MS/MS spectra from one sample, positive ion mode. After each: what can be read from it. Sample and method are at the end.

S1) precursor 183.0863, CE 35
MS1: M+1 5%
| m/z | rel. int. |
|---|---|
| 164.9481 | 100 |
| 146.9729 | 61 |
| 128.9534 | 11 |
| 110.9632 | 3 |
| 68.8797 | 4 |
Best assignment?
Tentative composition C6H15O6+. Much of the strong signal is not assigned to this ion. RT = 93.9 min

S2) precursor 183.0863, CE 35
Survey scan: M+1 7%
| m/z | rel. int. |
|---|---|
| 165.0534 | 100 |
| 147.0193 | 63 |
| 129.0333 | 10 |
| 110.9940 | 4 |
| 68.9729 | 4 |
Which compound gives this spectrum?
Tentative composition C6H15O6+. Much of the strong signal is not assigned to this ion. RT = 94.0 min

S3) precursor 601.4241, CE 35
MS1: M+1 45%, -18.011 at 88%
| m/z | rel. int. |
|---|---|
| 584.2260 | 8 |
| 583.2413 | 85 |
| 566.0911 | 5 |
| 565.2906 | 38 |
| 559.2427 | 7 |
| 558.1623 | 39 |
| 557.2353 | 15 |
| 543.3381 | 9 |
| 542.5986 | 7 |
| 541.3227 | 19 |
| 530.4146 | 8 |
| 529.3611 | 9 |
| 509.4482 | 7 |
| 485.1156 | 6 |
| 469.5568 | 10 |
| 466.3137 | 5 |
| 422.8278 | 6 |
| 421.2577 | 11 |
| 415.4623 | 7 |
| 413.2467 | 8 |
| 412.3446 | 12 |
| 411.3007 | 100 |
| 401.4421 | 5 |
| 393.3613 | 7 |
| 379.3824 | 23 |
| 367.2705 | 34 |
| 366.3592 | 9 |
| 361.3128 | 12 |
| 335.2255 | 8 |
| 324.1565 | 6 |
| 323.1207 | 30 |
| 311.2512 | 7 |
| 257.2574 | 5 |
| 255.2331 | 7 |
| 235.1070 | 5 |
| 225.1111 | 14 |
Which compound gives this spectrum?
Tentative composition C40H57O4+. This scan alone may not settle the call. Much of the strong signal is not assigned to this ion. RT = 94.0 min

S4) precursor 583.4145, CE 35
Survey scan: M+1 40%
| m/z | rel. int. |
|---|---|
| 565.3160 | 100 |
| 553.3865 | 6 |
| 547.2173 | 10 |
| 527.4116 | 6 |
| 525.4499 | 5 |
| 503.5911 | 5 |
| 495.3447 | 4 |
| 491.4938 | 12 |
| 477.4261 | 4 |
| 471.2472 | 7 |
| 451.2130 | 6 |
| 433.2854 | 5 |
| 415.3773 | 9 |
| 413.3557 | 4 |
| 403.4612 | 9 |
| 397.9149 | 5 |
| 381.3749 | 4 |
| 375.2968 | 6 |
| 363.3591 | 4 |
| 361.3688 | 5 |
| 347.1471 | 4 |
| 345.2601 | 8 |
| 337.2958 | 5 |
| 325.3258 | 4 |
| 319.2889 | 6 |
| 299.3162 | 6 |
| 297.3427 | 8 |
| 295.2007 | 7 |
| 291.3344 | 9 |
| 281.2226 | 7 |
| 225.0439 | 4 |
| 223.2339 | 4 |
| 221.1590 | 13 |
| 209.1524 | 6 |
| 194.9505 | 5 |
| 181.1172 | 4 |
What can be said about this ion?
Tentative composition C40H55O3+. This ion alone may not settle the call. Much of the strong signal is not assigned to this ion. RT = 94.1 min

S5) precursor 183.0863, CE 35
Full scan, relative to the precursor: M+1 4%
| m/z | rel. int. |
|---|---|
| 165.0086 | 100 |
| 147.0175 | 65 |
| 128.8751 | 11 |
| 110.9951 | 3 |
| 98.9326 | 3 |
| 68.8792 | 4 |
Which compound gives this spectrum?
Tentative composition C6H15O6+. Much of the strong signal is not assigned to this ion. RT = 94.4 min

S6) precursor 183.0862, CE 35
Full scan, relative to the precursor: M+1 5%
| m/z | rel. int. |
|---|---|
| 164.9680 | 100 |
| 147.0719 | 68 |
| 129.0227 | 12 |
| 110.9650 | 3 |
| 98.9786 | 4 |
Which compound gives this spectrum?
Tentative composition C6H15O6+. Much of the strong signal is not assigned to this ion. RT = 94.5 min

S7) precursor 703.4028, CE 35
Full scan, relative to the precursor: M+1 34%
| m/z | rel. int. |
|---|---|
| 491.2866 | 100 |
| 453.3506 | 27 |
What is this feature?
Ranked ion formulas (unconfirmed): C37H60NaO11+ 0.32. RT = 94.7 min

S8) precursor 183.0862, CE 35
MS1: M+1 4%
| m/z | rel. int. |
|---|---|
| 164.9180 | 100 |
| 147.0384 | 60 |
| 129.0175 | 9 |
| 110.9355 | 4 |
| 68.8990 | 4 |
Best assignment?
Tentative composition C6H15O6+. This scan alone may not settle the call. Much of the strong signal is not assigned to this ion. RT = 94.9 min

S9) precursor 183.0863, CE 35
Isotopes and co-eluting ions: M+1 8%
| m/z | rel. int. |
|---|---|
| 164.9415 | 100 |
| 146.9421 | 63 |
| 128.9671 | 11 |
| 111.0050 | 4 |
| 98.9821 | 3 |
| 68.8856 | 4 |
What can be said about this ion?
Tentative composition C6H15O6+. This scan alone may not settle the call. Much of the strong signal is not assigned to this ion. RT = 95.0 min

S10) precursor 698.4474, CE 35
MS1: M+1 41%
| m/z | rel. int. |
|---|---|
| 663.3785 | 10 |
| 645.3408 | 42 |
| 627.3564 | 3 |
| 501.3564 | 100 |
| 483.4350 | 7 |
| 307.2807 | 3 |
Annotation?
Tentative composition C37H64NO11+. RT = 95.0 min.
Assigned peaks: 501.3564 C31H49O5+ (loss of C6H15NO6)

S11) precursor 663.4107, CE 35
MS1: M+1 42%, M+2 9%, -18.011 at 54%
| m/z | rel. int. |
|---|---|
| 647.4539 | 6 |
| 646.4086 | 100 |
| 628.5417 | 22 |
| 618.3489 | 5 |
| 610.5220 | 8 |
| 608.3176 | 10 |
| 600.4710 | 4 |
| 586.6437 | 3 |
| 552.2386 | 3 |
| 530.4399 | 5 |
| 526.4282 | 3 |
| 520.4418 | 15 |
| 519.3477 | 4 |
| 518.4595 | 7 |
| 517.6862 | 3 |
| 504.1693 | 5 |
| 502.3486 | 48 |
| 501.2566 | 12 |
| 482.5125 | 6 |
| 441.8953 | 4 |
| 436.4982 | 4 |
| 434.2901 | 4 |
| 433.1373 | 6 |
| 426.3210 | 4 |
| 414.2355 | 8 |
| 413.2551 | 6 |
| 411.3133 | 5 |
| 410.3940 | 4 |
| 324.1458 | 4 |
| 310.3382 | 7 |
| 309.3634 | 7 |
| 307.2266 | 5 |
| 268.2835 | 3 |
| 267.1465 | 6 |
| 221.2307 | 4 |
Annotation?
Tentative composition C37H59O10+. RT = 95.4 min.
Assigned peaks: 307.2266 C19H31O3+ | 413.2551 C22H37O7+ | 646.4086 C37H58O9+•

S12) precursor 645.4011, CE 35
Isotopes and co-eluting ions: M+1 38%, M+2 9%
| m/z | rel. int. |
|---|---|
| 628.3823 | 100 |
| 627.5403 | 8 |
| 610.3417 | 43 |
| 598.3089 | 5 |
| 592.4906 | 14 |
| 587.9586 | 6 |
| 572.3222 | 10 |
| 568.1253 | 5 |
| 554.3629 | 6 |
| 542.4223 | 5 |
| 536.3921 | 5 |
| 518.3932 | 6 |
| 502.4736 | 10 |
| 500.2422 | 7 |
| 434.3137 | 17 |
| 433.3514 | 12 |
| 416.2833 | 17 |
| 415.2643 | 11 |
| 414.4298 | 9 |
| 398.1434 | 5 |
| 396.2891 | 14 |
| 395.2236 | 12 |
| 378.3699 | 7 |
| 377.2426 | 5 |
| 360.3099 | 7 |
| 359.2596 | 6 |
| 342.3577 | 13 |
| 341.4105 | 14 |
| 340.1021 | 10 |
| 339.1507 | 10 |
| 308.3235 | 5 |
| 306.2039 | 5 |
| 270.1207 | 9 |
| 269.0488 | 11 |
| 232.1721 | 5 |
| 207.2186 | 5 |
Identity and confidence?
Tentative composition C38H53N4O5+. RT = 95.5 min

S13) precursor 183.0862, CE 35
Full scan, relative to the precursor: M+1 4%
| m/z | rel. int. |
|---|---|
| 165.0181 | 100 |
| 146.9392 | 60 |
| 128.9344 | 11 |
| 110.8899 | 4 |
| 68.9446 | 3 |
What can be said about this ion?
Tentative composition C6H15O6+. Much of the strong signal is not assigned to this ion. RT = 95.5 min

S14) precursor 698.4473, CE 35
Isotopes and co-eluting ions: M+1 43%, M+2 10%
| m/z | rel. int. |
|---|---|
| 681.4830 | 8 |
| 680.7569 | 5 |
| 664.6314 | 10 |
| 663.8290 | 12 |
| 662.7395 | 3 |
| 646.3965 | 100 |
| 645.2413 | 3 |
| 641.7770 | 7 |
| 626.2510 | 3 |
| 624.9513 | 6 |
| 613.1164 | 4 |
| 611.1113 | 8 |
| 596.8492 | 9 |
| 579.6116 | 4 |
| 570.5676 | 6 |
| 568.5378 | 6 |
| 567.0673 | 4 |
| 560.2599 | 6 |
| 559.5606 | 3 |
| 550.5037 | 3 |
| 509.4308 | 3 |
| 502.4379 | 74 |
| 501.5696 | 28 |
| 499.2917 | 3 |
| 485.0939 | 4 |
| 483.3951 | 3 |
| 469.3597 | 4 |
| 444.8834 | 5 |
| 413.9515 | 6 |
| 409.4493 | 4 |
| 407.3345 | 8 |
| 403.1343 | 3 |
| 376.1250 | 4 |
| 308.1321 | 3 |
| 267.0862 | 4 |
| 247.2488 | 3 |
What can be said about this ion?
Tentative composition C37H64NO11+. RT = 95.5 min.
Assigned peaks: 502.4379 C33H58O3+• | 646.3965 C36H56NO9+ (loss of CH8O2)

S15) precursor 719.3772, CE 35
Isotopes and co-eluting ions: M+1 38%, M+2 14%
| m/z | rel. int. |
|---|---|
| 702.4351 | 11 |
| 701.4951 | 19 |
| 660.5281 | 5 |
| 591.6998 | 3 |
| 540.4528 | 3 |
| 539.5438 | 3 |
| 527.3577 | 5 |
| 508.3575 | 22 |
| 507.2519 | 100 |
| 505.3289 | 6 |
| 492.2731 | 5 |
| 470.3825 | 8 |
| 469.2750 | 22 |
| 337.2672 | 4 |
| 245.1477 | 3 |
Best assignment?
Ranked ion formulas (unconfirmed): C34H59N2O12S+ 0.21. RT = 95.5 min

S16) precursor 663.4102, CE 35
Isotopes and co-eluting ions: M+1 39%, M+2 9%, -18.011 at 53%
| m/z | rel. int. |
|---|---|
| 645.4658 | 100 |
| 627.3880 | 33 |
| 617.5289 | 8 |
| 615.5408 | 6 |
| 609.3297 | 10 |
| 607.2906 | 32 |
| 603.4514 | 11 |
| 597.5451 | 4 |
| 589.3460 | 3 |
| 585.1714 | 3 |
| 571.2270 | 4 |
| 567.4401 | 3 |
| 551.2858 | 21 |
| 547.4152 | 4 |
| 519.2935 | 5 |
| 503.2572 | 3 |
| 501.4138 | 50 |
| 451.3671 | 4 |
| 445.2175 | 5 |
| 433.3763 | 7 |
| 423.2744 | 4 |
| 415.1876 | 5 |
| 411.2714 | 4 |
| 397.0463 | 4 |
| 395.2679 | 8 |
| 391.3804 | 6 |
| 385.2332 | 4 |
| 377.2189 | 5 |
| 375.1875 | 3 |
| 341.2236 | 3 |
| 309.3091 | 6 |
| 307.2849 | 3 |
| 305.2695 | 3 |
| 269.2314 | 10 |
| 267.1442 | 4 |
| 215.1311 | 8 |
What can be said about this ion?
Tentative composition C37H59O10+. Much of the strong signal is not assigned to this ion. RT = 95.6 min

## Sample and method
Listed for the study as a whole: Petroselinum crispum, blank sample
Acquired on: LTQ-FT (Thermo Fisher Scientific)
Sample metadata: treatment: greenhouse grown; cultivar: Paramount; tissue: shoot
Data set: LC-MS analysis of parsley
Repository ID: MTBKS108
